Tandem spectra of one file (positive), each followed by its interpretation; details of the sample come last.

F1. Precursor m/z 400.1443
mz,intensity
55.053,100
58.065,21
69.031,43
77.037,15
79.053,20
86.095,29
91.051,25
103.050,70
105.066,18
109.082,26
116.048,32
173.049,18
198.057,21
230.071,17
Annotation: Low-mass fragments fit 86.095 C5H12N+, 58.065 C3H8N+, 55.053 C4H7+. Elutes at 89 s.

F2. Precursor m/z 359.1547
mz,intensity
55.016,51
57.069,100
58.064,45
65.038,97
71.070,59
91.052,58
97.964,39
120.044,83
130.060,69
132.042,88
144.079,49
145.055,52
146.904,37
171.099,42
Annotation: Low-mass fragments fit 65.038 C5H5+, 58.064 C3H8N+, 57.069 C4H9+, 55.016 C3H3O+. Elutes at 91 s.

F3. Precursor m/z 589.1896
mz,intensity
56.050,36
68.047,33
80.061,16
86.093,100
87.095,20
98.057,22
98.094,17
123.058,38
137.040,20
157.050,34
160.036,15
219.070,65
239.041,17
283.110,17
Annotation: Low-mass fragments fit 56.050 C3H6N+. Elutes at 98 s.

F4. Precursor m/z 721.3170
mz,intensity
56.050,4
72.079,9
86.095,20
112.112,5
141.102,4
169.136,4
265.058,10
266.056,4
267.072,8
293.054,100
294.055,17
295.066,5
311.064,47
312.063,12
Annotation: Low-mass fragments fit 112.112 C7H14N+, 86.095 C5H12N+, 72.079 C4H10N+. Elutes at 106 s.

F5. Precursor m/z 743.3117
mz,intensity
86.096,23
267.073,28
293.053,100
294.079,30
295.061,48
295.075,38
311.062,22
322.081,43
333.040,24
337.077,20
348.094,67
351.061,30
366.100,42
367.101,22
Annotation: Low-mass fragments fit 86.096 C5H12N+. Elutes at 107 s.

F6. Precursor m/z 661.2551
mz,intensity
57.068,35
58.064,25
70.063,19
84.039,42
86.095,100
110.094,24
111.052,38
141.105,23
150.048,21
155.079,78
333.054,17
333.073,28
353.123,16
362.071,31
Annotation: Low-mass fragments fit 86.095 C5H12N+, 58.064 C3H8N+. Elutes at 110 s.

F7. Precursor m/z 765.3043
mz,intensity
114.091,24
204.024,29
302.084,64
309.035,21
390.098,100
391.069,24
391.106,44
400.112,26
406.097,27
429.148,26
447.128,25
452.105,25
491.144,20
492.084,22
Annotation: No annotation. Elutes at 111 s.

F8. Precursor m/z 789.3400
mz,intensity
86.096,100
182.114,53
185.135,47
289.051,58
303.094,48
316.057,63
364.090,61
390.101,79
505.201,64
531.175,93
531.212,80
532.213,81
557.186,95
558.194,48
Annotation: Low-mass fragments fit 86.096 C5H12N+. Elutes at 138 s.

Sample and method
Organism or sample type: Antarctic bacteria
MS platform: Agilent QTOF
Treatment: sodium nitroprusside (SNP)
Medium: ISP4
Data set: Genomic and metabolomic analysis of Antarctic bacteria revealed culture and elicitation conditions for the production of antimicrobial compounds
